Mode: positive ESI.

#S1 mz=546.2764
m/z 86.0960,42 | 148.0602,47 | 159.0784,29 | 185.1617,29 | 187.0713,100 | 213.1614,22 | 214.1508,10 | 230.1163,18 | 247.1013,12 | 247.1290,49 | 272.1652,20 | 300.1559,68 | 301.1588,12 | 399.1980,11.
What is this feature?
Tentative composition C23H40N5O10+. (p = 0.58). Retention 2.2 min.
Peak formulas, by exact mass: m/z 272.1652 C17H22NO2+; m/z 247.1290 C10H19N2O5+; m/z 247.1013 C8H15N4O5+; m/z 230.1163 C14H16NO2+; m/z 213.1614 C16H21+; m/z 187.0713 C7H11N2O4+; m/z 86.0960 C5H12N+
Chance of each structure for C23H39N5O10 [M+H]+: CCC(C)C(NC(=O)C(CCC(=O)O)NC(=O)CN)C(=O)NC(CC(=O)O)C(=O)NC(CC(C)C)C(=O)O: 0.09; CCC(C)C(N)C(=O)NC(C)C(=O)NC(CC(=O)O)C(=O)NC(CC(C)C)C(=O)NC(CC(=O)O)C(=O)O: 0.08; something else: 0.83

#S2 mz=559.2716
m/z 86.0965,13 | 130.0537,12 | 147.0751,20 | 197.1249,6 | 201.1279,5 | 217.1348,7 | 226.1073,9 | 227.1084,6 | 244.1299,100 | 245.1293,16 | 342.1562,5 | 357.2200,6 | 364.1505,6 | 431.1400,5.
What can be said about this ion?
Likely formula C23H38N6O10 ([M+H]+, ion C23H39N6O10+). Class: Polypeptides. A better scan would help confirm this. (p = 0.92). Retention 1.7 min.
Peak formulas, by exact mass: m/z 431.1400 C16H23N4O10+ (C7H16N2 lost); m/z 201.1279 C14H17O+; m/z 197.1249 C5H17N4O4+; m/z 147.0751 C5H11N2O3+; m/z 86.0965 C5H12N+

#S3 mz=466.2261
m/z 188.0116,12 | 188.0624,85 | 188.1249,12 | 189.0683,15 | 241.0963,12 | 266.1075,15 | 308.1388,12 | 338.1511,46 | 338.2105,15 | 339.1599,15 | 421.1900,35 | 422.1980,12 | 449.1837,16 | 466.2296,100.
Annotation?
No confident formula. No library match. Retention 1.0 min.

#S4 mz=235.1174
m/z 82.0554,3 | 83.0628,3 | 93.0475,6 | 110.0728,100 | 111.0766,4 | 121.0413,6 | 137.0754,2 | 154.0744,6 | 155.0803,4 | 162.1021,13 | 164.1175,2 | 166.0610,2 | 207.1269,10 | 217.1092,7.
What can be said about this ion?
Likely Cyclo(his-pro), O=C1C(Cc2cnc[nH]2)N=C(O)C2CCCN12 (C11H14N4O2, [M+H]+). (p = 0.84). Retention 0.4 min.
Peak formulas, by exact mass: m/z 217.1092 C11H13N4O+ (H2O lost); m/z 162.1021 C9H12N3+ (C2H3NO2 lost)
Chance of each structure for C11H14N4O2 [M+H]+: Cyclo(his-pro), O=C1C(Cc2cnc[nH]2)N=C(O)C2CCCN12: 0.84; something else: 0.16

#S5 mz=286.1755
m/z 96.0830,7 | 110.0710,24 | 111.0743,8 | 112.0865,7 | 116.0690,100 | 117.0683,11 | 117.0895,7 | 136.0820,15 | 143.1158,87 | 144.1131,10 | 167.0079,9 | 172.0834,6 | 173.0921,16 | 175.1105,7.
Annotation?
Likely formula C13H23N3O4 ([M+H]+, ion C13H24N3O4+). (p = 0.87). Retention 0.7 min.
Peak formulas, by exact mass: m/z 175.1105 C12H15O+ (CH9N3O3 lost); m/z 173.0921 C7H13N2O3+ (C6H11NO lost); m/z 144.1131 C6H14N3O+ (C7H10O3 lost); m/z 143.1158 C7H15N2O+ (C6H9NO3 lost); m/z 117.0895 C6H13O2+ (C7H11N3O2 lost); m/z 117.0683 C9H9+ (C4H15N3O4 lost); m/z 116.0690 C5H10NO2+ (C8H14N2O2 lost); m/z 112.0865 C5H10N3+ (C8H14O4 lost); m/z 110.0710 C5H8N3+ (C8H16O4 lost)
Chance of each structure for C13H23N3O4 [M+H]+: Gly-Leu-Pro, CC(C)CC(NC(=O)CN)C(=O)N1CCCC1C(=O)O: 0.10; CC(C)CC(N)C(=O)NCC(=O)N1CCCC1C(=O)O: 0.10; Ala-Val-Pro, CC(N)C(=O)NC(C(=O)N1CCCC1C(=O)O)C(C)C: 0.08; Ile-Gly-Pro, CCC(C)C(N)C(=O)NCC(=O)N1CCCC1C(=O)O: 0.08; Gly-Ile-Pro, CCC(C)C(NC(=O)CN)C(=O)N1CCCC1C(=O)O: 0.07; something else: 0.57

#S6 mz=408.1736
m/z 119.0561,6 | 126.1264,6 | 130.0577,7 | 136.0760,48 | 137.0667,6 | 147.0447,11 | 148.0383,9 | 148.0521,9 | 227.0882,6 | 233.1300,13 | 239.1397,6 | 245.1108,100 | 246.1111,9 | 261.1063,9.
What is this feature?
[M+H]+ of C19H25N3O7; a weak lead is Tyr-Pro-Glu, NC(Cc1ccc(O)cc1)C(=O)N1CCCC1C(=O)NC(CCC(=O)O)C(=O)O or something close to it. A better scan would help confirm this. (p = 0.61). Retention 1.0 min.
Peak formulas, by exact mass: m/z 261.1063 C10H17N2O6+ (C9H9NO lost); m/z 246.1111 C14H16NO3+ (C5H10N2O4 lost); m/z 245.1108 C10H17N2O5+ (C9H9NO2 lost); m/z 233.1300 C18H17+ (CH9N3O7 lost); m/z 148.0383 C8H6NO2+; m/z 147.0447 C9H7O2+; m/z 136.0760 C8H10NO+; m/z 126.1264 C8H16N+
Chance of each structure for C19H25N3O7 [M+H]+: Tyr-Pro-Glu, NC(Cc1ccc(O)cc1)C(=O)N1CCCC1C(=O)NC(CCC(=O)O)C(=O)O: 0.61; something else: 0.39

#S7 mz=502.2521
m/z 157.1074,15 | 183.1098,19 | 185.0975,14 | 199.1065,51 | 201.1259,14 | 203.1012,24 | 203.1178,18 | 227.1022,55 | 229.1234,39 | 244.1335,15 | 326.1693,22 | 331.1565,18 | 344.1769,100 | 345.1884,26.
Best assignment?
Likely formula C21H35N5O9 ([M+H]+, ion C21H36N5O9+). A better scan would help confirm this. (p = 0.87). Retention 1.3 min.
Peak formulas, by exact mass: m/z 326.1693 C15H24N3O5+ (C6H12N2O4 lost); m/z 244.1335 C15H18NO2+; m/z 227.1022 C10H15N2O4+; m/z 203.1178 C12H15N2O+; m/z 203.1012 C8H15N2O4+; m/z 201.1259 C14H17O+; m/z 199.1065 C9H15N2O3+; m/z 157.1074 C6H13N4O+

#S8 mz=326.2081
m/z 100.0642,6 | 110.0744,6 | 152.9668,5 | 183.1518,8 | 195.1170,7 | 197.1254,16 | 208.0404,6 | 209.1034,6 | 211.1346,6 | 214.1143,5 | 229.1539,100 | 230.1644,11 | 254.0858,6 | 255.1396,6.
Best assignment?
Likely formula C16H27N3O4 ([M+H]+, ion C16H28N3O4+). A better scan would help confirm this. (p = 0.77). Retention 1.7 min.
Peak formulas, by exact mass: m/z 230.1644 C14H20N3+ (C2H8O4 lost); m/z 229.1539 C11H21N2O3+ (C5H7NO lost); m/z 195.1170 C15H15+ (CH13N3O4 lost)
Chance of each structure for C16H27N3O4 [M+H]+: Pro-Pro-Ile, CCC(C)C(NC(=O)C1CCCN1C(=O)C1CCCN1)C(=O)O: 0.10; CC(C)C(NC(=O)C1CCN(C(=O)C2CCCN2)CC1)C(=O)O: 0.06; Pro-Pro-Leu, CC(C)CC(NC(=O)C1CCCN1C(=O)C1CCCN1)C(=O)O: 0.03; something else: 0.81

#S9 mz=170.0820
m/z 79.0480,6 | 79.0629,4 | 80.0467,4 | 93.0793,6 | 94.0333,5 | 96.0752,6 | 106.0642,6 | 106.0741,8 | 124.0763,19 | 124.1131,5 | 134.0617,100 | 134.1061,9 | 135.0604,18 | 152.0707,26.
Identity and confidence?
Ion formula C8H12NO3+; adduct and structure open. A better scan would help confirm this. Retention 0.4 min.

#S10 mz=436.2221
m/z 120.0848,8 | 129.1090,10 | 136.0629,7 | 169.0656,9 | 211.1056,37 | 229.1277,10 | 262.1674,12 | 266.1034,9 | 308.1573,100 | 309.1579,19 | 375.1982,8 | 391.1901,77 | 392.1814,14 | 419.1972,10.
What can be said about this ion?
Candidate ion formulas, none certain: C22H34N3O4S+, score 0.13. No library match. Retention 1.3 min.

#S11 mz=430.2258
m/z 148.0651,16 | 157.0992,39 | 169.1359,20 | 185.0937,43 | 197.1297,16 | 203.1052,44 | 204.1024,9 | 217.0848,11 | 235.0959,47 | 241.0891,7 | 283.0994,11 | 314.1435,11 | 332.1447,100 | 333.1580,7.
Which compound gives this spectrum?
Tentative composition C18H32N5O7+. (p = 0.54). Retention 0.5 min.
Peak formulas, by exact mass: m/z 332.1447 C13H22N3O7+ (C5H10N2 lost); m/z 314.1435 C12H20N5O5+ (C6H12O2 lost); m/z 217.0848 C13H13O3+; m/z 204.1024 C12H14NO2+; m/z 203.1052 C13H15O2+; m/z 157.0992 C12H13+

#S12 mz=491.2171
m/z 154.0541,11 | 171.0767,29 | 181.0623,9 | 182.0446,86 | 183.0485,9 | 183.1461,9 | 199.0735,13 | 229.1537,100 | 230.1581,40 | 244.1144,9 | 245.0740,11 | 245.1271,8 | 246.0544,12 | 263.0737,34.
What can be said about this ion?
Likely formula C20H34N4O8S ([M+H]+, ion C20H35N4O8S+). A better scan would help confirm this. (p = 0.89). Retention 1.6 min.
Peak formulas, by exact mass: m/z 245.1271 C14H17N2O2+; m/z 229.1537 C11H21N2O3+; m/z 182.0446 C8H8NO4+; m/z 171.0767 C7H11N2O3+

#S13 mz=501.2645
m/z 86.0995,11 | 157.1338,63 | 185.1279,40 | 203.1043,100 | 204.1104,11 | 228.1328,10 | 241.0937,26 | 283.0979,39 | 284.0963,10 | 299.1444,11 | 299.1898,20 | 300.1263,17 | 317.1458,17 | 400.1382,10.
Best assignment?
Likely formula C21H36N6O8 ([M+H]+, ion C21H37N6O8+). A better scan would help confirm this. (p = 0.92). Retention 0.7 min.
Peak formulas, by exact mass: m/z 317.1458 C12H21N4O6+ (C9H16N2O2 lost); m/z 299.1898 C10H27N4O6+; m/z 284.0963 C10H14N5O5+; m/z 283.0979 C6H15N6O7+; m/z 228.1328 C10H18N3O3+; m/z 185.1279 C9H17N2O2+; m/z 157.1338 C8H17N2O+
Chance of each structure for C21H36N6O8 [M+H]+: CC(C)CC(NC(=O)C(C)N)C(=O)NC(CC(N)=O)C(=O)N1CCCC1C(=O)NC(CO)C(=O)O (in silico): 0.06; CCC(C)C(NC(=O)C(C)N)C(=O)NC(CC(N)=O)C(=O)N1CCCC1C(=O)NC(CO)C(=O)O (in silico): 0.04; something else: 0.90

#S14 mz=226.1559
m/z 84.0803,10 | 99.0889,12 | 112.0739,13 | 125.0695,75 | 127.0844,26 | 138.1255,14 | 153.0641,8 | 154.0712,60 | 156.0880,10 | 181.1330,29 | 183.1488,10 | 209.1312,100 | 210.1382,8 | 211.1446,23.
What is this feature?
Tentative composition C11H20N3O2+. The call may need more than this one scan. Retention 0.4 min.

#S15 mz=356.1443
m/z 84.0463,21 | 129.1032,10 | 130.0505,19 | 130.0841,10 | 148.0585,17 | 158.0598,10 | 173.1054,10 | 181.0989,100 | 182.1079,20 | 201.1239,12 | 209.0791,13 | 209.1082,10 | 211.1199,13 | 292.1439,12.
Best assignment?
Likely formula C15H21N3O7 ([M+H]+, ion C15H22N3O7+). A better scan would help confirm this. (p = 0.78). Retention 0.6 min.
Peak formulas, by exact mass: m/z 209.0791 C11H13O4+ (C4H9N3O3 lost); m/z 201.1239 C9H17N2O3+ (C6H5NO4 lost); m/z 181.0989 C14H13+ (CH9N3O7 lost); m/z 173.1054 C11H13N2+ (C4H9NO7 lost); m/z 158.0598 C10H8NO+ (C5H14N2O6 lost); m/z 148.0585 C5H10NO4+; m/z 130.0505 C5H8NO3+

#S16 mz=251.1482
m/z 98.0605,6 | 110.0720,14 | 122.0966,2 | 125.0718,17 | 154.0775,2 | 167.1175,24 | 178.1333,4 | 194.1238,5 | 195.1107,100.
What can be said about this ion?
Likely formula C12H18N4O2 ([M+H]+, ion C12H19N4O2+). (p = 0.84). Retention 0.5 min.
Peak formulas, by exact mass: m/z 195.1107 C10H15N2O2+ (C2H4N2 lost); m/z 167.1175 C9H15N2O+ (C3H4N2O lost); m/z 98.0605 C5H8NO+ (C7H11N3O lost)
Chance of each structure for C12H18N4O2 [M+H]+: Cyclo(histidyl-leucyl), CC(C)CC1NC(=O)C(Cc2cnc[nH]2)NC1=O: 0.37; something else: 0.63

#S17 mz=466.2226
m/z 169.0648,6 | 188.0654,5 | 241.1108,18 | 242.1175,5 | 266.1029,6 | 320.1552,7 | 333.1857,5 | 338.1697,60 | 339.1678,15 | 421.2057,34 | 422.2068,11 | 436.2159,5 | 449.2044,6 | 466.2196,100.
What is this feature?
Candidate ion formulas, none certain: C24H36NO6S+, score 0.12. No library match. Retention 1.5 min.

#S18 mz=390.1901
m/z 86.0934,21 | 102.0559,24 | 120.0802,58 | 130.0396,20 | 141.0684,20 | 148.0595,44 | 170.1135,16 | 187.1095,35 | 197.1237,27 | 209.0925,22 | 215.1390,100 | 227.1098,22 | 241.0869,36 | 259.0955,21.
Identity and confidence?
Likely formula C16H27N3O8 ([M+H]+, ion C16H28N3O8+). A better scan would help confirm this. (p = 0.84). Retention 0.6 min.
Peak formulas, by exact mass: m/z 259.0955 C15H15O4+ (CH13N3O4 lost); m/z 215.1390 C10H19N2O3+ (C6H9NO5 lost); m/z 209.0925 C10H13N2O3+ (C6H15NO5 lost); m/z 148.0595 C5H10NO4+; m/z 141.0684 C11H9+; m/z 130.0396 C7H4N3+; m/z 120.0802 C8H10N+

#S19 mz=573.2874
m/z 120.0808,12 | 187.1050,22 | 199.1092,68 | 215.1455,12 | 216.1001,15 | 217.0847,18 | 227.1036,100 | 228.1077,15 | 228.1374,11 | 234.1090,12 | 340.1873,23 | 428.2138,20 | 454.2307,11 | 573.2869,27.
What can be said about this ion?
Likely formula C24H40N6O10 ([M+H]+, ion C24H41N6O10+). (p = 0.90). Retention 1.7 min.
Peak formulas, by exact mass: m/z 573.2869 C24H41N6O10+ (precursor); m/z 228.1374 C15H18NO+; m/z 217.0847 C13H13O3+; m/z 216.1001 C13H14NO2+; m/z 120.0808 C8H10N+

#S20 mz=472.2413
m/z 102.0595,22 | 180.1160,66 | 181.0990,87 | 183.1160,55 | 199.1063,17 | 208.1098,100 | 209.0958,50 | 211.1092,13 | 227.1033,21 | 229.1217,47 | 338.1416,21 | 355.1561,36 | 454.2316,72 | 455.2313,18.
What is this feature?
Tentative composition C20H34N5O8+. (p = 0.72). Retention 1.1 min.
Peak formulas, by exact mass: m/z 229.1217 C15H17O2+; m/z 227.1033 C10H15N2O4+; m/z 209.0958 C15H13O+; m/z 208.1098 C15H14N+; m/z 199.1063 C9H15N2O3+; m/z 183.1160 C14H15+; m/z 181.0990 C14H13+
Chance of each structure for C20H33N5O8 [M+H]+: CC(C)C(NC(=O)C(CCC(=O)O)NC(=O)C1CCCN1C(=O)C(N)CCC(N)=O)C(=O)O (in silico): 0.13; CC(C)C(NC(=O)C(CCC(=O)O)NC(=O)C(CCC(N)=O)NC(=O)C1CCCN1)C(=O)O (in silico): 0.03; something else: 0.84

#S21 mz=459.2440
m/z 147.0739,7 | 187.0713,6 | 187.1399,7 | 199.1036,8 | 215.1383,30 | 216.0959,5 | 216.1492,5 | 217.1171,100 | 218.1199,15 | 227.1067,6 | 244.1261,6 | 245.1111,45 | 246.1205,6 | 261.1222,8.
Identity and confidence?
Likely formula C20H34N4O8 ([M+H]+, ion C20H35N4O8+). A better scan would help confirm this. (p = 0.92). Retention 1.7 min.
Peak formulas, by exact mass: m/z 245.1111 C10H17N2O5+; m/z 244.1261 C10H18N3O4+; m/z 227.1067 C15H15O2+; m/z 217.1171 C9H17N2O4+; m/z 216.1492 C13H18N3+; m/z 216.0959 C8H14N3O4+; m/z 215.1383 C10H19N2O3+; m/z 199.1036 C4H15N4O5+; m/z 187.0713 C7H11N2O4+
Chance of each structure for C20H34N4O8 [M+H]+: CCC(C)C(NC(=O)C(N)CCC(=O)O)C(=O)N1CCCC1C(=O)NC(C(=O)O)C(C)O (in silico): 0.08; CC(C)CC(NC(=O)C(N)CCC(=O)O)C(=O)N1CCCC1C(=O)NC(C(=O)O)C(C)O (in silico): 0.05; something else: 0.87

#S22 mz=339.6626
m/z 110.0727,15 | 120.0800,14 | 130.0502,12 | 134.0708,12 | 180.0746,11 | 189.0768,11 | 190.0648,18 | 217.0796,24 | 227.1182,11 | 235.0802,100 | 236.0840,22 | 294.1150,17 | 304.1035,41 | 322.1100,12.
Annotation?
Fragments with one fitting formula: 120.0800 C8H10N+. No confident formula. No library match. Retention 1.9 min.

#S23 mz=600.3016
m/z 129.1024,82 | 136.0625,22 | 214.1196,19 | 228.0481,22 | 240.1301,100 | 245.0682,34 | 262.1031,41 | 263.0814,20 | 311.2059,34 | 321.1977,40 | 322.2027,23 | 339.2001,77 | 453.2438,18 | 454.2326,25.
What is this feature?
Likely formula C25H41N7O10 ([M+H]+, ion C25H42N7O10+). (p = 0.87). Retention 0.7 min.
Peak formulas, by exact mass: m/z 322.2027 C19H24N5+; m/z 321.1977 C14H29N2O6+; m/z 240.1301 C6H18N5O5+; m/z 129.1024 C6H13N2O+

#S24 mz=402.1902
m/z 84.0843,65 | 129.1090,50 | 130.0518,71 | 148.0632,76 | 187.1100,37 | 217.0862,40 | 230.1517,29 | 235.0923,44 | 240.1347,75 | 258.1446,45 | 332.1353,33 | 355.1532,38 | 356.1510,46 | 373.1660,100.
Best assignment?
Precursor loses C6H10O5 to 240.1347. No confident formula. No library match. Retention 0.9 min.

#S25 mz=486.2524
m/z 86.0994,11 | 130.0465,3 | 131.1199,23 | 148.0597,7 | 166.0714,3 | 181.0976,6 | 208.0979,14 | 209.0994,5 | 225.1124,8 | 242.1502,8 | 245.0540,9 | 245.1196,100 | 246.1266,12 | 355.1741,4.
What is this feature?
Likely formula C21H35N5O8 ([M+H]+, ion C21H36N5O8+). A better scan would help confirm this. (p = 0.85). Retention 0.8 min.
Peak formulas, by exact mass: m/z 246.1266 C18H16N+; m/z 245.0540 C12H9N2O4+; m/z 181.0976 C9H13N2O2+
Chance of each structure for C21H35N5O8 [M+H]+: CC(C)CC(N)C(=O)NC(CCC(N)=O)C(=O)N1CCCC1C(=O)NC(CCC(=O)O)C(=O)O (in silico): 0.08; CCC(C)C(N)C(=O)NC(CCC(N)=O)C(=O)N1CCCC1C(=O)NC(CCC(=O)O)C(=O)O (in silico): 0.05; something else: 0.87

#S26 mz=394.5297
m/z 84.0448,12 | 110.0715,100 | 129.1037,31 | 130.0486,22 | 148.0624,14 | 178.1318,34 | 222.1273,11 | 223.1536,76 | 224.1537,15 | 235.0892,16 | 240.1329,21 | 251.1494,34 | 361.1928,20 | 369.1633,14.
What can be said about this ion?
Fragments with one fitting formula: 84.0448 C4H6NO+. No confident formula. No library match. Retention 2.2 min.

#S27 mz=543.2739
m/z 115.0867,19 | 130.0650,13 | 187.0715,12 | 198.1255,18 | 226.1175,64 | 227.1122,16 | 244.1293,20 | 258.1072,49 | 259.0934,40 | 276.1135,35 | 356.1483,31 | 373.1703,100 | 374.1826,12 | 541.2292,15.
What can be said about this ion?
Likely formula C23H38N6O9 ([M+H]+, ion C23H39N6O9+). A better scan would help confirm this. (p = 0.84). Retention 2.3 min.
Peak formulas, by exact mass: m/z 373.1703 C15H25N4O7+ (C8H14N2O2 lost); m/z 356.1483 C20H22NO5+ (C3H17N5O4 lost); m/z 258.1072 C10H16N3O5+; m/z 226.1175 C10H16N3O3+; m/z 198.1255 C14H16N+; m/z 130.0650 C9H8N+; m/z 115.0867 C5H11N2O+

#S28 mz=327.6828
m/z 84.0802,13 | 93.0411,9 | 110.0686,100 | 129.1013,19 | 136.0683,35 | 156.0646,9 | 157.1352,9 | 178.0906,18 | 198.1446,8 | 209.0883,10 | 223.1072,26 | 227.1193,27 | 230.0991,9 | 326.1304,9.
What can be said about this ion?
Fragments with one fitting formula: 84.0802 C5H10N+. No confident formula. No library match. Retention 0.5 min.

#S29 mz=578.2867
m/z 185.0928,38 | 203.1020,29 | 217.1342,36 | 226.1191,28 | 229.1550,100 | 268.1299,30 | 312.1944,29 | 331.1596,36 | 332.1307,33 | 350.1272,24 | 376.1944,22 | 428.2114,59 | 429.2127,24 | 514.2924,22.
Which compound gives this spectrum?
Tentative composition C24H44N5O9S+. A better scan would help confirm this. (p = 0.71). Retention 2.4 min.
Peak formulas, by exact mass: m/z 332.1307 C14H22NO8+; m/z 331.1596 C13H23N4O6+; m/z 229.1550 C11H21N2O3+; m/z 203.1020 C8H15N2O4+; m/z 185.0928 C8H13N2O3+

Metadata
Organism or sample type: Staphylococcus aureus
Mass spectrometer: impact
This injection: method: positive polarity, MS2; medium: RPMI + 10% LB; strain: D712; time: 4.00 h
Dataset: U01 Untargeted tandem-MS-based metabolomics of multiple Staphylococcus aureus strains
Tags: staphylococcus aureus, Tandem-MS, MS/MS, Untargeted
